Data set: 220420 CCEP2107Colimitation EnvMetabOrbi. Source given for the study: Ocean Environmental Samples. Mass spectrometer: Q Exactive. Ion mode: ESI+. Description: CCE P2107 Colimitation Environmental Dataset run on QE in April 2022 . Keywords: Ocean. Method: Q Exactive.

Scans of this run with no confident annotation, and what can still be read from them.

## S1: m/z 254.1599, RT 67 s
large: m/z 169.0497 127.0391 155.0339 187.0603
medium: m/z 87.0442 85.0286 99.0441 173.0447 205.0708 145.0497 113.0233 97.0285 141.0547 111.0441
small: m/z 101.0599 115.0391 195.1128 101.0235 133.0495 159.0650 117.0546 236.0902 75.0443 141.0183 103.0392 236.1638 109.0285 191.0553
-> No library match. No formula scored well. Low-mass fragments fit 75.0443 C3H7O2+.

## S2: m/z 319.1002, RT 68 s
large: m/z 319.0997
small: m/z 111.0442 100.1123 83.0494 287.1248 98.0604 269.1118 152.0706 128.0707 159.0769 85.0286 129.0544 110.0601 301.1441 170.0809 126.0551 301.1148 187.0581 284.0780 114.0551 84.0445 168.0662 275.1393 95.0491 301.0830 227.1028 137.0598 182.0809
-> C11H20NaO9+; most likely C11H20O9 as [M+Na]+. No structure assigned.

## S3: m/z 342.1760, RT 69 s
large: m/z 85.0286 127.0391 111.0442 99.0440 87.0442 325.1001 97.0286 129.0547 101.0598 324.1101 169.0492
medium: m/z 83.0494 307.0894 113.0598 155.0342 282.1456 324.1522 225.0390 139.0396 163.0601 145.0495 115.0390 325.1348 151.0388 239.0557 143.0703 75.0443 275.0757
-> C13H28NO9+; most likely C13H24O9 as [M+NH4]+. No structure assigned. Class: Organooxygen compounds. (p = 0.89).
Fragment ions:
- 75.0443 = C3H7O2+
- 83.0494 = C5H7O+
- 85.0286 = C4H5O2+
- 87.0442 = C4H7O2+
- 97.0286 = C5H5O2+
- 99.0440 = C5H7O2+
- 101.0598 = C5H9O2+
- 111.0442 = C6H7O2+
- 113.0598 = C6H9O2+
- 115.0390 = C5H7O3+
- 127.0391 = C6H7O3+
- 129.0547 = C6H9O3+
- 139.0396 = C7H7O3+
- 143.0703 = C7H11O3+
- 145.0495 = C6H9O4+
- 151.0388 = C8H7O3+
- 155.0342 = C7H7O4+
- 163.0601 = C6H11O5+
- 169.0492 = C8H9O4+

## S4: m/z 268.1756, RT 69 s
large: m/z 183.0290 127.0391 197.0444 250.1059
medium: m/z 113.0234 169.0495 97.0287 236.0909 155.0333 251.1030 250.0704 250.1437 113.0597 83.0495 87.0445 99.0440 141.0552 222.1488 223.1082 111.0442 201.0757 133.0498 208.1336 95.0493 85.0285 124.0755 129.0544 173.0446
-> Ion formula probably C11H26NO6+. This spectrum alone may not be enough to confirm it.

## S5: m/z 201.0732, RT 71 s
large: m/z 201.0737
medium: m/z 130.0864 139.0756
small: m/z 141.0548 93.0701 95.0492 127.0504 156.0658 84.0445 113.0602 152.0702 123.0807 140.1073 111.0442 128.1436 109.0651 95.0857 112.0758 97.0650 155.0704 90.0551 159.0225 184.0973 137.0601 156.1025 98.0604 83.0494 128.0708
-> Ion formula probably C7H14NaO5+.

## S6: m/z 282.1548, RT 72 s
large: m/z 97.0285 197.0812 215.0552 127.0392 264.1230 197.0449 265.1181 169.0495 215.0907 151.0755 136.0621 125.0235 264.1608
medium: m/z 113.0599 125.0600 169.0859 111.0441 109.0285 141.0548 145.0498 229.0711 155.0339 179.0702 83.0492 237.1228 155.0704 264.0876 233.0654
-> Ion formula probably C11H24NO7+. (p = 0.76).
Fragment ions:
- 83.0492 = C5H7O+
- 97.0285 = C5H5O2+
- 109.0285 = C6H5O2+
- 111.0441 = C6H7O2+
- 113.0599 = C6H9O2+
- 125.0235 = C6H5O3+
- 125.0600 = C7H9O2+
- 127.0392 = C6H7O3+
- 141.0548 = C7H9O3+
- 145.0498 = C6H9O4+
- 151.0755 = C9H11O2+
- 155.0339 = C7H7O4+
- 155.0704 = C8H11O3+
- 169.0495 = C8H9O4+
- 169.0859 = C9H13O3+
- 179.0702 = C10H11O3+
- 197.0812 = C10H13O4+
- 215.0907 = C10H15O5+

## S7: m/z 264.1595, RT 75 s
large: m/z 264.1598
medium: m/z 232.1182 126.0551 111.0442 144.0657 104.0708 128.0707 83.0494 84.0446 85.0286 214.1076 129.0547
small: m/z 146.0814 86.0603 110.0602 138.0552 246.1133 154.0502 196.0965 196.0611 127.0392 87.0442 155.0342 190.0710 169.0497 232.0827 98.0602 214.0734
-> Ion formula C15H22NO3+; adduct and structure open. (p = 0.97).
Fragment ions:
- 83.0494 = C5H7O+
- 84.0446 = C4H6NO+
- 85.0286 = C4H5O2+
- 86.0603 = C4H8NO+
- 87.0442 = C4H7O2+
- 98.0602 = C5H8NO+
- 104.0708 = C4H10NO2+
- 110.0602 = C6H8NO+
- 111.0442 = C6H7O2+
- 126.0551 = C6H8NO2+
- 127.0392 = C6H7O3+
- 128.0707 = C6H10NO2+
- 129.0547 = C6H9O3+
- 138.0552 = C7H8NO2+
- 144.0657 = C6H10NO3+
- 146.0814 = C6H12NO3+
- 154.0502 = C7H8NO3+
- 196.0965 = C10H14NO3+
- 264.1598 = C15H22NO3+ (precursor)

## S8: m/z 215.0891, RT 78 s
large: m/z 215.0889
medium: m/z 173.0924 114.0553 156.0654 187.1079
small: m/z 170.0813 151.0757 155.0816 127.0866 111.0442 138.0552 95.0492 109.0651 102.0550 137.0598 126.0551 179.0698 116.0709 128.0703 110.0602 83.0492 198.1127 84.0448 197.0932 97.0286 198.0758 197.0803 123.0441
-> Ion formula probably C8H16NaO5+. This scan alone may not settle the call.

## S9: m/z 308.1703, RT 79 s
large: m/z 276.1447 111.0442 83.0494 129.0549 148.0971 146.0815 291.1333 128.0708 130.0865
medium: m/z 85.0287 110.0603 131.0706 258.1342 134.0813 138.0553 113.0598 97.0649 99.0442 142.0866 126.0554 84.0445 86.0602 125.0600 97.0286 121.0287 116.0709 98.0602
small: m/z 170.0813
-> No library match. Formula candidates: C13H26NO7+ 0.85. If C13H26NO7+: fragments: 276.1447 C12H22NO6+, 258.1342 C12H20NO5+, 131.0706 C6H11O3+, 129.0549 C6H9O3+, 125.0600 C7H9O2+, 121.0287 C7H5O2+, 113.0598 C6H9O2+, 111.0442 C6H7O2+, 99.0442 C5H7O2+, 97.0649 C6H9O+, 97.0286 C5H5O2+, 85.0287 C4H5O2+, 83.0494 C5H7O+. Neutral losses: CH4O to 276.1447.

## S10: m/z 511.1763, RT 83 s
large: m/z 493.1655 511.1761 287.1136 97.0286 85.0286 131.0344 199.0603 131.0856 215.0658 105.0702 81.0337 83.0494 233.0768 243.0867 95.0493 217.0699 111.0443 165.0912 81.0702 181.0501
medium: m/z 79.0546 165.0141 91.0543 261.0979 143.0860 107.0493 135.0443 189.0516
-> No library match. Formula candidates: C21H36O10PS+ 0.10. Neutral losses: H2O to 493.1655. Low-mass fragments fit 165.0912 C10H13O2+, 143.0860 C11H11+, 131.0856 C10H11+, 131.0344 C5H7O4+, 111.0443 C6H7O2+, 107.0493 C7H7O+, 105.0702 C8H9+, 97.0286 C5H5O2+, 95.0493 C6H7O+, 91.0543 C7H7+, 85.0286 C4H5O2+, 83.0494 C5H7O+, 81.0702 C6H9+, 81.0337 C5H5O+, 79.0546 C6H7+.

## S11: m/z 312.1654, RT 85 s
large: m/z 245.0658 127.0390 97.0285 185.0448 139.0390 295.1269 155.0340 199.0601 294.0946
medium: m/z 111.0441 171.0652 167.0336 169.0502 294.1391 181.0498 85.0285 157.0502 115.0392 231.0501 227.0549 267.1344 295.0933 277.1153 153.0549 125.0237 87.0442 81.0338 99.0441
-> Ion formula probably C12H26NO8+. Another ion of the same compound would help confirm this. (p = 0.82).
Fragment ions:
- 81.0338 = C5H5O+
- 85.0285 = C4H5O2+
- 87.0442 = C4H7O2+
- 97.0285 = C5H5O2+
- 99.0441 = C5H7O2+
- 111.0441 = C6H7O2+
- 115.0392 = C5H7O3+
- 125.0237 = C6H5O3+
- 127.0390 = C6H7O3+
- 139.0390 = C7H7O3+
- 153.0549 = C8H9O3+
- 155.0340 = C7H7O4+
- 157.0502 = C7H9O4+
- 167.0336 = C8H7O4+
- 169.0502 = C8H9O4+
- 171.0652 = C8H11O4+
- 181.0498 = C9H9O4+
- 199.0601 = C9H11O5+

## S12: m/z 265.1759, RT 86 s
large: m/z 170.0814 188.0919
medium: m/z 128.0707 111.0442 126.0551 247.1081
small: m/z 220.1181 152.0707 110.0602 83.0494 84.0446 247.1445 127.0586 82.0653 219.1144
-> C11H25N2O5+; most likely C11H21NO5 as [M+NH4]+. No structure assigned. (p = 0.84).
Fragment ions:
- 83.0494 = C5H7O+
- 110.0602 = C6H8NO+
- 111.0442 = C6H7O2+
- 126.0551 = C6H8NO2+
- 128.0707 = C6H10NO2+
- 152.0707 = C8H10NO2+
- 170.0814 = C8H12NO3+
- 188.0919 = C8H14NO4+
- 220.1181 = C9H18NO5+

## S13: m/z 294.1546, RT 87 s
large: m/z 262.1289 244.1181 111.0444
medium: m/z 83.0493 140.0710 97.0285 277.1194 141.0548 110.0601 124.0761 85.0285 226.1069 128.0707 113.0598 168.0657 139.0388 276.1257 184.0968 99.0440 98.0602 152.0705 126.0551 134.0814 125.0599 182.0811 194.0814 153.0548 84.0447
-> C12H24NO7+; most likely C12H23NO7 as [M+H]+. No structure assigned. (p = 0.90).
Fragment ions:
- 83.0493 = C5H7O+
- 84.0447 = C4H6NO+
- 85.0285 = C4H5O2+
- 97.0285 = C5H5O2+
- 98.0602 = C5H8NO+
- 99.0440 = C5H7O2+
- 110.0601 = C6H8NO+
- 111.0444 = C6H7O2+
- 113.0598 = C6H9O2+
- 124.0761 = C7H10NO+
- 125.0599 = C7H9O2+
- 126.0551 = C6H8NO2+
- 128.0707 = C6H10NO2+
- 134.0814 = C5H12NO3+
- 139.0388 = C7H7O3+
- 140.0710 = C7H10NO2+
- 141.0548 = C7H9O3+
- 152.0705 = C8H10NO2+
- 153.0548 = C8H9O3+
- 182.0811 = C9H12NO3+
- 184.0968 = C9H14NO3+
- 194.0814 = C10H12NO3+
- 226.1069 = C11H16NO4+
- 244.1181 = C11H18NO5+
- 262.1289 = C11H20NO6+

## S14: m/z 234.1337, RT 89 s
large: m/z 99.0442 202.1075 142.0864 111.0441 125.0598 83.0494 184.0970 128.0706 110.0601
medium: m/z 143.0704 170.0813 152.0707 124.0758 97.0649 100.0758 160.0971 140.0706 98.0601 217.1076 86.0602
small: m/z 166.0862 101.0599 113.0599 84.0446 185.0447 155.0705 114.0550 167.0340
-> Tentatively N-(4-hydroxy-2,5-dimethoxy-6-methyloxan-3-yl)acetamide, COC1OC(C)C(OC)C(O)C1NC(C)=O or a related isomer (C10H19NO5, [M+H]+). Class: Organooxygen compounds. (p = 0.51).
Fragment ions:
- 83.0494 = C5H7O+
- 84.0446 = C4H6NO+
- 86.0602 = C4H8NO+
- 97.0649 = C6H9O+
- 98.0601 = C5H8NO+
- 99.0442 = C5H7O2+
- 100.0758 = C5H10NO+
- 101.0599 = C5H9O2+
- 110.0601 = C6H8NO+
- 111.0441 = C6H7O2+
- 113.0599 = C6H9O2+
- 114.0550 = C5H8NO2+
- 124.0758 = C7H10NO+
- 125.0598 = C7H9O2+
- 128.0706 = C6H10NO2+
- 140.0706 = C7H10NO2+
- 142.0864 = C7H12NO2+
- 143.0704 = C7H11O3+
- 152.0707 = C8H10NO2+
- 155.0705 = C8H11O3+
- 160.0971 = C7H14NO3+
- 166.0862 = C9H12NO2+
- 170.0813 = C8H12NO3+
- 184.0970 = C9H14NO3+
- 202.1075 = C9H16NO4+
- 217.1076 = C10H17O5+

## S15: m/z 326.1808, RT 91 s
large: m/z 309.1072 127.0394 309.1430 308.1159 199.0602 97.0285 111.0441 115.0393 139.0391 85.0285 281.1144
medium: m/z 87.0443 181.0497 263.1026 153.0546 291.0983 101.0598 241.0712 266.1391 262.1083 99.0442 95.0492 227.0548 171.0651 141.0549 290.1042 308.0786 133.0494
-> Ion formula probably C13H28NO8+. This spectrum alone may not be enough to confirm it. (p = 0.74).
Possible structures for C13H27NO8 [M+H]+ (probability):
- NC(=O)OCCOCCOCCOCCOCCOCCO 41%
- none of these 59%
Fragment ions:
- 85.0285 = C4H5O2+
- 87.0443 = C4H7O2+
- 95.0492 = C6H7O+
- 97.0285 = C5H5O2+
- 99.0442 = C5H7O2+
- 101.0598 = C5H9O2+
- 111.0441 = C6H7O2+
- 115.0393 = C5H7O3+
- 127.0394 = C6H7O3+
- 133.0494 = C5H9O4+
- 139.0391 = C7H7O3+
- 141.0549 = C7H9O3+
- 153.0546 = C8H9O3+
- 171.0651 = C8H11O4+

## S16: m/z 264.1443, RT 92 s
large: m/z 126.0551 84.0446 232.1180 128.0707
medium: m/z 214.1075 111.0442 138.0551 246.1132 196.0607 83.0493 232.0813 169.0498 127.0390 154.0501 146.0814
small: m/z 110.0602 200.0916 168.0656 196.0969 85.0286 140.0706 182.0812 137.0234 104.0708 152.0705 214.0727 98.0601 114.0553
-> C11H22NO6+; most likely C11H21NO6 as [M+H]+. No structure assigned. (p = 0.85).
Fragment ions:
- 83.0493 = C5H7O+
- 84.0446 = C4H6NO+
- 85.0286 = C4H5O2+
- 98.0601 = C5H8NO+
- 104.0708 = C4H10NO2+
- 110.0602 = C6H8NO+
- 111.0442 = C6H7O2+
- 114.0553 = C5H8NO2+
- 126.0551 = C6H8NO2+
- 127.0390 = C6H7O3+
- 128.0707 = C6H10NO2+
- 137.0234 = C7H5O3+
- 138.0551 = C7H8NO2+
- 140.0706 = C7H10NO2+
- 146.0814 = C6H12NO3+
- 152.0705 = C8H10NO2+
- 168.0656 = C8H10NO3+
- 169.0498 = C8H9O4+
- 182.0812 = C9H12NO3+
- 196.0969 = C10H14NO3+
- 200.0916 = C9H14NO4+
- 214.1075 = C10H16NO4+
- 232.1180 = C10H18NO5+

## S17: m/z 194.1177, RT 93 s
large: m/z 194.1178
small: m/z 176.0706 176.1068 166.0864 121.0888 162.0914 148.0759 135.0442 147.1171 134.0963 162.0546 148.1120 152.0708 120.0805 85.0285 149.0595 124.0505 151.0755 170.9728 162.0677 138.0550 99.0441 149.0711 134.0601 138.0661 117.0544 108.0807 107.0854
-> C11H16NO2+; most likely C11H15NO2 as [M+H]+. No structure assigned. (p = 0.87).
Fragment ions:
- 85.0285 = C4H5O2+
- 99.0441 = C5H7O2+
- 107.0854 = C8H11+
- 108.0807 = C7H10N+
- 120.0805 = C8H10N+
- 121.0888 = C8H11N+•
- 134.0601 = C8H8NO+
- 134.0963 = C9H12N+
- 135.0442 = C8H7O2+
- 138.0550 = C7H8NO2+
- 148.0759 = C9H10NO+
- 148.1120 = C10H14N+
- 149.0595 = C9H9O2+
- 151.0755 = C9H11O2+
- 152.0708 = C8H10NO2+
- 162.0914 = C10H12NO+
- 166.0864 = C9H12NO2+
- 176.1068 = C11H14NO+
- 194.1178 = C11H16NO2+ (precursor)

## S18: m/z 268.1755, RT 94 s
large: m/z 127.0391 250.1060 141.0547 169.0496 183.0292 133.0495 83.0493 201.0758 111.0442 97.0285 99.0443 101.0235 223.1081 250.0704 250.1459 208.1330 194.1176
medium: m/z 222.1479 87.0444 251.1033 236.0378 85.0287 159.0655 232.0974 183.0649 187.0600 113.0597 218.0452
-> Ion formula probably C11H26NO6+. This spectrum alone may not be enough to confirm it.

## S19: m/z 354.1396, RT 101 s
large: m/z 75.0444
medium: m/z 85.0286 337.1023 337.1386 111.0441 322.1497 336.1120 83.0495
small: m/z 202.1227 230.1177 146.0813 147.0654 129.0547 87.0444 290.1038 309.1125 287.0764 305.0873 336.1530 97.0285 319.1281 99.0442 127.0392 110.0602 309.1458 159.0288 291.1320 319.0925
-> C13H24NO10+; most likely C13H20O10 as [M+NH4]+. No structure assigned. (p = 0.87).
Fragment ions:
- 75.0444 = C3H7O2+
- 83.0495 = C5H7O+
- 85.0286 = C4H5O2+
- 87.0444 = C4H7O2+
- 97.0285 = C5H5O2+
- 99.0442 = C5H7O2+
- 111.0441 = C6H7O2+
- 127.0392 = C6H7O3+
- 129.0547 = C6H9O3+
- 147.0654 = C6H11O4+
- 159.0288 = C6H7O5+
- 287.0764 = C12H15O8+
- 305.0873 = C12H17O9+
